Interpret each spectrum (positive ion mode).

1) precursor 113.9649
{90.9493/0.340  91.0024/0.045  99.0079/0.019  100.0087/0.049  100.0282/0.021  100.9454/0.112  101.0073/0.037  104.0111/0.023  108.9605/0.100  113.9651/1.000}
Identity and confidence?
Reads as inorganic or metal-containing ion. Eluted at 7.8 min.

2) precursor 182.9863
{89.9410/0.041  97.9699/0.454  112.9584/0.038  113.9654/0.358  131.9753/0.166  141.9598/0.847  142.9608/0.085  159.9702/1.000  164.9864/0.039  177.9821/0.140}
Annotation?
Reads as inorganic or metal-containing ion. Eluted at 7.8 min.

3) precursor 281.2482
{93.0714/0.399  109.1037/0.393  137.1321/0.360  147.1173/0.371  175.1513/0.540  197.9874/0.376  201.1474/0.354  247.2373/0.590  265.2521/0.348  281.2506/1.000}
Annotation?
Ion formula probably C18H33O2+. Some main peaks are unassigned, so the spectrum may be mixed. Eluted at 7.8 min.

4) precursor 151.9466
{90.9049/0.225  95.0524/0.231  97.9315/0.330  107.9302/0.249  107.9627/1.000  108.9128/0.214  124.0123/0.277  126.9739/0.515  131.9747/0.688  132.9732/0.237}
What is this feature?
Reads as inorganic or metal-containing ion. Eluted at 7.8 min.

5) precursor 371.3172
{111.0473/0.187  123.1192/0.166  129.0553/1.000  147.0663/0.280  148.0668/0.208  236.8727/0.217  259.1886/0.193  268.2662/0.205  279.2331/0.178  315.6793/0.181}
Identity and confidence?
Ion formula probably C22H43O4+. A better scan would help confirm this. Some main peaks are unassigned, so the spectrum may be mixed. Eluted at 7.8 min.

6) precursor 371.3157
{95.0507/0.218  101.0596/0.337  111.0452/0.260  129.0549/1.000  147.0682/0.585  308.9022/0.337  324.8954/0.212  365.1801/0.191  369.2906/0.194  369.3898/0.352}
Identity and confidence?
Ion formula probably C22H43O4+. Some main peaks are unassigned, so the spectrum may be mixed. Eluted at 7.9 min.

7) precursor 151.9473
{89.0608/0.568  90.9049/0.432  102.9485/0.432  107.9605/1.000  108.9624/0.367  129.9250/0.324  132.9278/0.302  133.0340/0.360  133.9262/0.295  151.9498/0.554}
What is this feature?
Reads as inorganic or metal-containing ion. Eluted at 7.9 min.

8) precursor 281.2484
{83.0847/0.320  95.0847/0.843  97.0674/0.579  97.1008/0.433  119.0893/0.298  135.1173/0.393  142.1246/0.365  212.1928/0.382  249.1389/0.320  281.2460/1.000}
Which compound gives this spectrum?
Unassigned. Eluted at 7.9 min.

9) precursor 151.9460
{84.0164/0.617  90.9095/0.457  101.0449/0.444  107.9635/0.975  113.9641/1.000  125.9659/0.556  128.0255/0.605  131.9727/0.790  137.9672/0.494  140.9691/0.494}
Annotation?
Reads as inorganic or metal-containing ion. Eluted at 7.9 min.

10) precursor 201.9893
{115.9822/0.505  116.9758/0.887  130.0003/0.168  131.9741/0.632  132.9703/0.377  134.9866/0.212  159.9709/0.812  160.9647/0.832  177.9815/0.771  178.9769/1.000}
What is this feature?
Reads as inorganic or metal-containing ion. Eluted at 7.9 min.

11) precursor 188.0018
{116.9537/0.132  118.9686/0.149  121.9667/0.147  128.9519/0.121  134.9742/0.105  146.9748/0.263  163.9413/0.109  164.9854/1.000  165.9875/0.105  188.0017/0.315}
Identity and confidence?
Reads as inorganic or metal-containing ion. Eluted at 7.9 min.

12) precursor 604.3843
{87.0473/0.139  161.0974/0.134 [C11H13O+]  163.0764/0.183 [C10H11O2+]  177.1281/1.000 [C12H17O+]  207.1022/0.382 [C12H15O3+]  219.1376/0.201  263.1658/0.566 [C16H23O3+]  264.1715/0.162  475.2350/0.141 [C26H35O8+]  604.3851/0.214 [precursor]}
What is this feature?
Likely Cc1cc(CCC(=O)OCCOCCOCCOC(=O)CCc2cc(C)c(O)c(C(C)(C)C)c2)cc(C(C)(C)C)c1O or a close isomer (C34H50O8, [M+NH4]+). Class: Benzene and substituted derivatives. Eluted at 7.9 min.
Candidates for C34H50O8 [M+NH4]+, with the chance of each: 40% Cc1cc(CCC(=O)OCCOCCOCCOC(=O)CCc2cc(C)c(O)c(C(C)(C)C)c2)cc(C(C)(C)C)c1O; 60% none of these

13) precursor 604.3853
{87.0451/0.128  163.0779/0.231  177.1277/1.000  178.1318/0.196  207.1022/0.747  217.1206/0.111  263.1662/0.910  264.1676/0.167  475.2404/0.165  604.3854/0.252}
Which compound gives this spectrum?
The ion is C34H54NO8+. Another ion of the same compound would help confirm this. Eluted at 7.9 min.

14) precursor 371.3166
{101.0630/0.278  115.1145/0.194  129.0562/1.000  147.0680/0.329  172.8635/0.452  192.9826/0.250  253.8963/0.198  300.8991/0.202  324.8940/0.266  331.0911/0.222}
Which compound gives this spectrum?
Ion formula probably C22H43O4+. Some main peaks are unassigned, so the spectrum may be mixed. Eluted at 7.9 min.

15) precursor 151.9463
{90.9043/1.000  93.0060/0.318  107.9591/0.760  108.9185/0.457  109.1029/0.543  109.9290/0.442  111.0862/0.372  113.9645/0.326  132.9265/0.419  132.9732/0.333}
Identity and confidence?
Reads as inorganic or metal-containing ion. Eluted at 7.9 min.

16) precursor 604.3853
{87.0452/0.285 [C4H7O2+]  121.0657/0.297 [C8H9O+]  161.0969/0.133 [C11H13O+]  163.0774/0.250 [C10H11O2+]  177.1281/0.905 [C12H17O+]  207.1042/0.450 [C12H15O3+]  208.1042/0.123  219.1381/0.204  263.1646/1.000  604.3889/0.407 [precursor]}
What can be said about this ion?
The ion is C34H54NO8+. Another ion of the same compound would help confirm this. Eluted at 7.9 min.

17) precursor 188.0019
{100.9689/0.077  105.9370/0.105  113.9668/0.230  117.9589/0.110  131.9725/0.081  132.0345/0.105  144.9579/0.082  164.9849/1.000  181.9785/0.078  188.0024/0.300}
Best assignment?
Reads as inorganic or metal-containing ion. Eluted at 7.9 min.

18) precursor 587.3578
{121.0664/0.199 [C8H9O+]  163.0762/0.134 [C10H11O2+]  177.1294/1.000 [C12H17O+]  178.1323/0.269  190.1049/0.122  207.1033/0.522 [C12H15O3+]  208.1096/0.154  263.1641/0.882  264.1723/0.134  475.2340/0.121 [C26H35O8+]}
Identity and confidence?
Likely Cc1cc(CCC(=O)OCCOCCOCCOC(=O)CCc2cc(C)c(O)c(C(C)(C)C)c2)cc(C(C)(C)C)c1O or a close isomer (C34H50O8, [M+H]+). Class: Benzene and substituted derivatives. Eluted at 7.9 min.
Candidates for C34H50O8 [M+H]+, with the chance of each: 43% Cc1cc(CCC(=O)OCCOCCOCCOC(=O)CCc2cc(C)c(O)c(C(C)(C)C)c2)cc(C(C)(C)C)c1O; 57% none of these

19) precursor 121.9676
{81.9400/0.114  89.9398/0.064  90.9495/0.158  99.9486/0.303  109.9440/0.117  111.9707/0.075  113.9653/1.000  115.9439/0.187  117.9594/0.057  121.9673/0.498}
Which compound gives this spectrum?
Reads as inorganic or metal-containing ion. Eluted at 8.0 min.

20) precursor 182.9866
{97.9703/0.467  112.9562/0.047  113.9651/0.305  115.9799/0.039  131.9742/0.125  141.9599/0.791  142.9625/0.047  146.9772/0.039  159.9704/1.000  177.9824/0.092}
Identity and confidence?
Reads as inorganic or metal-containing ion. Eluted at 8.0 min.

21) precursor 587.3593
{87.0456/0.130 [C4H7O2+]  121.0647/0.155  177.1281/1.000 [C12H17O+]  207.1014/0.672  217.1251/0.092 [C14H17O2+]  219.1392/0.113 [C14H19O2+]  227.0363/0.095 [C13H7O4+]  251.1683/0.115  263.1657/0.545 [C16H23O3+]  264.1761/0.106}
Identity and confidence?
[M+H]+ of C34H50O8; best candidate, uncertain: Cc1cc(CCC(=O)OCCOCCOCCOC(=O)CCc2cc(C)c(O)c(C(C)(C)C)c2)cc(C(C)(C)C)c1O. Class: Benzene and substituted derivatives. Eluted at 8.0 min.
Candidates for C34H50O8 [M+H]+, with the chance of each: 54% Cc1cc(CCC(=O)OCCOCCOCCOC(=O)CCc2cc(C)c(O)c(C(C)(C)C)c2)cc(C(C)(C)C)c1O; 46% none of these

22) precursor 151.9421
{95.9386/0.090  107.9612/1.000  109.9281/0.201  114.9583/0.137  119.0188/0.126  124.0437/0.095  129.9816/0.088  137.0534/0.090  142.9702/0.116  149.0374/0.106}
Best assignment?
Reads as inorganic or metal-containing ion. Eluted at 8.0 min.

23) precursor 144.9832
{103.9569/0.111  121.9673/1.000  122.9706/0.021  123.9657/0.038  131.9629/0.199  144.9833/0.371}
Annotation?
Ion formula probably C5H2N2NaS+. The call may need more than this one scan. Some main peaks are unassigned, so the spectrum may be mixed. Eluted at 8.0 min.

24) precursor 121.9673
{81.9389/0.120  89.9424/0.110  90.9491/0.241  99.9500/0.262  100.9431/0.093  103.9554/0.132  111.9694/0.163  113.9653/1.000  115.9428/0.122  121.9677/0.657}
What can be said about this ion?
Reads as inorganic or metal-containing ion. Eluted at 8.0 min.

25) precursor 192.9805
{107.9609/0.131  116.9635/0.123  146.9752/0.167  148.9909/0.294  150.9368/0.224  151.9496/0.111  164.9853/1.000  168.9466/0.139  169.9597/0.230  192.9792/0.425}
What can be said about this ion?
Reads as inorganic or metal-containing ion. Eluted at 8.0 min.

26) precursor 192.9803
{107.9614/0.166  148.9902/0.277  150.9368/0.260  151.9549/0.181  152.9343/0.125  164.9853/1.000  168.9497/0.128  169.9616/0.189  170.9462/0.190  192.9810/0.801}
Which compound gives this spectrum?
Reads as inorganic or metal-containing ion. Eluted at 8.0 min.

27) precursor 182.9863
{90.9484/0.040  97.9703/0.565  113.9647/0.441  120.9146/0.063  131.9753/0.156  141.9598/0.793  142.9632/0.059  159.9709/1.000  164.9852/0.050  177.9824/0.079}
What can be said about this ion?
Reads as inorganic or metal-containing ion. Eluted at 8.0 min.

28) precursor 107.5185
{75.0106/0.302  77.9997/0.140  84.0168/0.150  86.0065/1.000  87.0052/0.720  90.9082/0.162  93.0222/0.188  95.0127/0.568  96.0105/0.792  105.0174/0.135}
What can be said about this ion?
No confident match or formula. Eluted at 8.0 min.

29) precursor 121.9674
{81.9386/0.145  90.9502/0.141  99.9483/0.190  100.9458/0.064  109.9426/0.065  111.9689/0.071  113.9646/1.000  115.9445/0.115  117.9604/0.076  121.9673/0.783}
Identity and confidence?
Reads as inorganic or metal-containing ion. Eluted at 8.0 min.

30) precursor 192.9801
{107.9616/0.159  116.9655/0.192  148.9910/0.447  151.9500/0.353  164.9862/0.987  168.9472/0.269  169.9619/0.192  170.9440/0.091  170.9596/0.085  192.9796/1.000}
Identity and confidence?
Reads as inorganic or metal-containing ion. Eluted at 8.0 min.

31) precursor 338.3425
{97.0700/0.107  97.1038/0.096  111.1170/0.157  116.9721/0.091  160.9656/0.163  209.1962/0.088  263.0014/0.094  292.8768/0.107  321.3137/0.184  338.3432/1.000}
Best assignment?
Ion formula probably C22H44NO+. Eluted at 8.0 min.

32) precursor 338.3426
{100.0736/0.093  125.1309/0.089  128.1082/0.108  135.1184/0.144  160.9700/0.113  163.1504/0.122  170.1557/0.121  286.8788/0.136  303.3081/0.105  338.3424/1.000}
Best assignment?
Ion formula probably C22H44NO+. Eluted at 8.1 min.

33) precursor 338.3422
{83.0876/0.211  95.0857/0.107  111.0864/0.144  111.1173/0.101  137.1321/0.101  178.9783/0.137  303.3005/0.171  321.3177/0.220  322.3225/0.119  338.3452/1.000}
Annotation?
Ion formula probably C22H44NO+. Eluted at 8.1 min.

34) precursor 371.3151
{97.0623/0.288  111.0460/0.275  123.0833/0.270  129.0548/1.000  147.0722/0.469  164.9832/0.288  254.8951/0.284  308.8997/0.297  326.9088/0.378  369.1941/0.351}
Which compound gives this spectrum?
Ion formula probably C22H43O4+. Some main peaks are unassigned, so the spectrum may be mixed. Eluted at 8.1 min.

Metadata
Instrument: maXis 4G
Run type: blank
Data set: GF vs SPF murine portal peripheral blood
